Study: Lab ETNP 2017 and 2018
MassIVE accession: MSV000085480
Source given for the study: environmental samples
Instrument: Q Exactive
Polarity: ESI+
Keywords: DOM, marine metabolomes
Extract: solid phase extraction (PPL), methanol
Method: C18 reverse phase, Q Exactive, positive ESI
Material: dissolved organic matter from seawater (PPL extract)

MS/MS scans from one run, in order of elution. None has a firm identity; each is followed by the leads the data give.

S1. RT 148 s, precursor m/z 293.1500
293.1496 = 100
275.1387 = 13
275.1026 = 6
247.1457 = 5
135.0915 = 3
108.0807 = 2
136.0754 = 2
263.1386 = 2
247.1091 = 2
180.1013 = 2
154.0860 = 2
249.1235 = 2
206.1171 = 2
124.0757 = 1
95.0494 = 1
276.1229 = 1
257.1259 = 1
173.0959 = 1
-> Losses from the precursor: H2O to 275.1387, CH2O to 263.1386, CH2O2 to 247.1457, C2H6O to 247.1091. Assigned ions: 275.1387 C15H19N2O3+, 263.1386 C14H19N2O3+, 180.1013 C10H14NO2+, 136.0754 C8H10NO+, 135.0915 C8H11N2+, 108.0807 C7H10N+. C15H21N2O4+; most likely C15H20N2O4 as [M+H]+. No structure assigned.
Possible structures for C15H20N2O4 [M+H]+ (probability): Epiderstatin, CC1CC(C)C(O)=NC1=CC(=O)CC1CC(=O)N=C(O)C1: 0.42 | CC12C(=O)N3CCCN4C(=O)C1(C)C1(C)C4(O)OC3C21C: 0.04 | CC1=C(N2CC(O)C3(CC4CCC(C3)N4)C2=O)COC1=O: 0.03 | not listed: 0.51

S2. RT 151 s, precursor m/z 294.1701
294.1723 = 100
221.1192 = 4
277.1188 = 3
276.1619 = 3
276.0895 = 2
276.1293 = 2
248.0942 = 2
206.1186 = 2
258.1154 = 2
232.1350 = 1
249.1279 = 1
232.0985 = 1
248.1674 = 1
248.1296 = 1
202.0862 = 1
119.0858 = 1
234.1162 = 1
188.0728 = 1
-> Fragments with one fitting formula: 119.0858 C9H11+. No confident formula. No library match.

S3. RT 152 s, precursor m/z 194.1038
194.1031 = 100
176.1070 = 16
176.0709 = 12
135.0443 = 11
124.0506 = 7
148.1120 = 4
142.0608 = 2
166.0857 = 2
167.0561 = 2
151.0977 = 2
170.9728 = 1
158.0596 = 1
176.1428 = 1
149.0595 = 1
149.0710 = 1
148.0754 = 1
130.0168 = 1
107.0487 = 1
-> The ion is C8H12N5O+. A better scan would help confirm this.

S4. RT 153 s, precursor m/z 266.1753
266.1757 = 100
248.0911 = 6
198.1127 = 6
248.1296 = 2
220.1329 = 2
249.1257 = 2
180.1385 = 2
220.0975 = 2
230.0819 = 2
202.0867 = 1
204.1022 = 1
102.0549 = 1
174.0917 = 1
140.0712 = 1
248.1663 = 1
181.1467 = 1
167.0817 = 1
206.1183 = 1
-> Losses from the precursor: C2H6O to 220.1329, C5H8 to 198.1127. Assigned ions: 220.1329 C13H18NO2+, 204.1022 C12H14NO2+, 198.1127 C10H16NO3+, 180.1385 C11H18NO+. The ion is C15H24NO3+.

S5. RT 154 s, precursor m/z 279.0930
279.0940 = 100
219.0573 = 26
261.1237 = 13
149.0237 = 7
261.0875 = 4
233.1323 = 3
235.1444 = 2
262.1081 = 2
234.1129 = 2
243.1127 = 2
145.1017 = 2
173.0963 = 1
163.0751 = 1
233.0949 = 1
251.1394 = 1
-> Tentative composition C18H16OP+.

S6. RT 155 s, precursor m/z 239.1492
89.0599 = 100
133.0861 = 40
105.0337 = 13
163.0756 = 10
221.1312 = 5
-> Fragments: 133.0861 C6H13O3+, 105.0337 C7H5O+, 89.0599 C4H9O2+. Likely pentaethylene glycol, OCCOCCOCCOCCOCCO (C10H22O6, [M+H]+). Class: Organooxygen compounds.
Possible structures for C10H22O6 [M+H]+ (probability): pentaethylene glycol, OCCOCCOCCOCCOCCO: 0.81 | not listed: 0.19

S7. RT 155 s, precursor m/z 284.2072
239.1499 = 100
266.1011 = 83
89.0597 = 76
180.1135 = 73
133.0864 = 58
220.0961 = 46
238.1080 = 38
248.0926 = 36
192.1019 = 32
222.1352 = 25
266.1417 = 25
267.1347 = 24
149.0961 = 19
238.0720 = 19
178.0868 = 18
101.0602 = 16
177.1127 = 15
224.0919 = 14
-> Losses from the precursor: C2H7N to 239.1499. The ion is C12H30NO6+. A better scan would help confirm this.

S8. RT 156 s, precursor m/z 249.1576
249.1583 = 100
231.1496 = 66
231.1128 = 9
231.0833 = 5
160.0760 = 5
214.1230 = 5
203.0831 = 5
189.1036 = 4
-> The ion is C12H22N2NaO2+. This ion alone may not settle the call.

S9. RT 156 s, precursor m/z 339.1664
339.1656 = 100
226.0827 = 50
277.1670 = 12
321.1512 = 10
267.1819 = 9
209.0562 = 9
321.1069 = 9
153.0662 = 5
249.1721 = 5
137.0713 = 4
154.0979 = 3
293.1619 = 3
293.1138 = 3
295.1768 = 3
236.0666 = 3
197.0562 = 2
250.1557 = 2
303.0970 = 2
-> Assigned ions: 277.1670 C14H21N4O2+, 267.1819 C13H23N4O2+, 249.1721 C13H21N4O+, 226.0827 C9H12N3O4+, 209.0562 C9H9N2O4+, 153.0662 C7H9N2O2+. Tentative composition C15H23N4O5+.

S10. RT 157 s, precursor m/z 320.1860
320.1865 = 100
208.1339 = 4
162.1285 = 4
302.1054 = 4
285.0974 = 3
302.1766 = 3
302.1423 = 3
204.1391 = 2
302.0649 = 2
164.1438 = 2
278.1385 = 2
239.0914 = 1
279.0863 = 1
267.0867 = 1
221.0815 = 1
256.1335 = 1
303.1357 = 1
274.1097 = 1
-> Losses from the precursor: H2O to 302.1766, C3H6 to 278.1385. Peaks explained: 278.1385 C15H20NO4+, 221.0815 C12H13O4+, 208.1339 C12H18NO2+, 204.1391 C13H18NO+, 164.1438 C11H18N+, 162.1285 C11H16N+. Tentative composition C18H26NO4+.

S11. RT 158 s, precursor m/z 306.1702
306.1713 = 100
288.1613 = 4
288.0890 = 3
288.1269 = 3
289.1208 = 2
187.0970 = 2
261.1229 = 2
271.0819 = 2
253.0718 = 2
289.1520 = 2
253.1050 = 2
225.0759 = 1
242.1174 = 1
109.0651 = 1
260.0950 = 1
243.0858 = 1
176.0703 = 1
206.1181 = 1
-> Assigned ions: 242.1174 C15H16NO2+, 187.0970 C9H15O4+. Tentative composition C17H24NO4+.

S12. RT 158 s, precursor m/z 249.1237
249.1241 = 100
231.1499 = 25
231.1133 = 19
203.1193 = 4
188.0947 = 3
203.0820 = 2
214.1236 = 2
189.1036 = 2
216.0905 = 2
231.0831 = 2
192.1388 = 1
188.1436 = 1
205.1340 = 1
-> Losses from the precursor: H2O to 231.1133, CH2O2 to 203.1193. Assigned ions: 231.1133 C13H15N2O2+, 205.1340 C12H17N2O+, 203.0820 C11H11N2O2+. The ion is C13H17N2O3+.

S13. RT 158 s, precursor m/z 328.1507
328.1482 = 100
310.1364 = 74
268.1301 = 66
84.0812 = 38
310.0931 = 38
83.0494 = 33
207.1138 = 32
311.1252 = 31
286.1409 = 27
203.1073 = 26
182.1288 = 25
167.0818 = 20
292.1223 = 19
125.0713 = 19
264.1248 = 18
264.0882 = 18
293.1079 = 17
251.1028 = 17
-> Losses from the precursor: NH3 to 311.1252, C2H2O to 286.1409, C2H4O2 to 268.1301, C8H13NO5 to 125.0713. Fragments with one fitting formula: 167.0818 C8H11N2O2+, 125.0713 C6H9N2O+, 84.0812 C5H10N+, 83.0494 C5H7O+. Commonly read as 84.0812 (lysine or pipecolate immonium), though other structures fit. No confident formula. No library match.

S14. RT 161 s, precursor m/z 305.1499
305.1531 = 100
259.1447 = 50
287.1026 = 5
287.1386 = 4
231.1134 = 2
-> Losses from the precursor: CH2O2 to 259.1447. Candidate ion formulas, none certain: C16H21N2O4+ (score 0.95, explains 57%). Top candidate: [M+H]+ of C16H20N2O4. If C16H21N2O4+: fragment formulas: 287.1386 C16H19N2O3+, 259.1447 C15H19N2O2+, 231.1134 C13H15N2O2+. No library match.

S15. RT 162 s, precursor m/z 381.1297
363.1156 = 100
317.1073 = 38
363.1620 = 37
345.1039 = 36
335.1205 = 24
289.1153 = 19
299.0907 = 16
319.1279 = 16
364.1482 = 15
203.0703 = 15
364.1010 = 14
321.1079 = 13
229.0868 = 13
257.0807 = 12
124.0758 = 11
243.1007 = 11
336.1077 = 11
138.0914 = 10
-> Losses from the precursor: CH3NO to 336.1077, C2H4O2 to 321.1079. Fragments with one fitting formula: 138.0914 C8H12NO+, 124.0758 C7H10NO+. No confident formula. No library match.
